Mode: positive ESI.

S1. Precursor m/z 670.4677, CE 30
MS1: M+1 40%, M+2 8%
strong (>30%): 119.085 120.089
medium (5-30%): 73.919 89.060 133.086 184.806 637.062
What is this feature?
Tentative composition C40H64NO7+. This scan alone may not settle the call. It comes off at 469 s.
Annotated peaks: 119.085 C9H11+

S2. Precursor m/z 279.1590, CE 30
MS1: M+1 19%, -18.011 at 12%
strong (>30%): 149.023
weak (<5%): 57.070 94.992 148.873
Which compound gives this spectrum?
Likely formula C16H22O4 ([M+H]+, ion C16H23O4+). Class: Benzene and substituted derivatives. It comes off at 470 s.
Annotated peaks: 149.023 C8H5O3+
Structure candidates for C16H22O4 [M+H]+, most likely first: Dibutyl phthalate, CCCCOC(=O)c1ccccc1C(=O)OCCCC (30%); Diisobutyl phthalate, CC(C)COC(=O)c1ccccc1C(=O)OCC(C)C (17%); Octyl hydrogen phthalate, CCCCCCCCOC(=O)c1ccccc1C(=O)O (4%); other (49%)

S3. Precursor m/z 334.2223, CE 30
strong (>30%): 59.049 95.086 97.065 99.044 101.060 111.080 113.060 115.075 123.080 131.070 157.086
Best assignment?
Likely formula C16H28O6 ([M+NH4]+, ion C16H32NO6+). The spectrum may be mixed. It comes off at 470 s.
Annotated peaks: 59.049 C3H7O+; 95.086 C7H11+; 97.065 C6H9O+; 99.044 C5H7O2+; 101.060 C5H9O2+; 111.080 C7H11O+; 113.060 C6H9O2+; 115.075 C6H11O2+; 123.080 C8H11O+; 131.070 C6H11O3+; 157.086 C8H13O3+

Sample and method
Species: Caenorhabditis elegans
Mass spectrometer: Thermo Orbitrap ID-X Tribrid
Study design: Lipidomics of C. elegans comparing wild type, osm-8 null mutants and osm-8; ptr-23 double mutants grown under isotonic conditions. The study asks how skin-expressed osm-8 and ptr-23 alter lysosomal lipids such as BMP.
Sample metadata: medium: NGM plates with OP50, 51 mM NaCl; time: day 1 adult; material: whole worms (day 1 adults); genotype: osm-8(dr170) mutant; method: positive mode lipidomics, C18
Project: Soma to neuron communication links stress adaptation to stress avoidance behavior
